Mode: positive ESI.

{"spectrum_id": "S1", "prec_mz": 347.1229, "m_z": [287.092, 259.110, 242.102, 241.097, 227.082, 226.083, 214.083, 213.102, 200.089, 199.088, 198.089, 170.096, 138.056, 120.044], "intensity": [20, 27, 31, 100, 40, 49, 46, 45, 23, 34, 55, 18, 21, 19], "annotation": ["C16H15O5+ (CH4N2O lost)", "", "", "C14H13N2O2+ (C3H6O4 lost)", "C13H11N2O2+ (C4H8O4 lost)", "C11H14O5+•", "C10H14O5+•", "C13H13N2O+ (C4H6O5 lost)", "", "", "C10H14O4+•", "C12H12N+ (C5H7NO6 lost)", "", "C7H6NO+"]}
Call: Best ion formula, uncertain: C17H19N2O6+. Estimated probability 0.56. Eluted at 3.4 min.

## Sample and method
Source: Mus musculus
Instrument: maXis
Preparation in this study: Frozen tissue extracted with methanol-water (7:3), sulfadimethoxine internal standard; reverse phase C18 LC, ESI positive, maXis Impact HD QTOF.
Extract: methanol-water (7:3)
Treatment: gavage of Tyrosocholic acid
Material: blood
Health: healthy
Background: antibiotic treated (ampicillin, vancomycin, neomycin, metronidazole)
Method: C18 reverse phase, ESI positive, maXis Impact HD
Project: Antibiotic Mice All Tissue
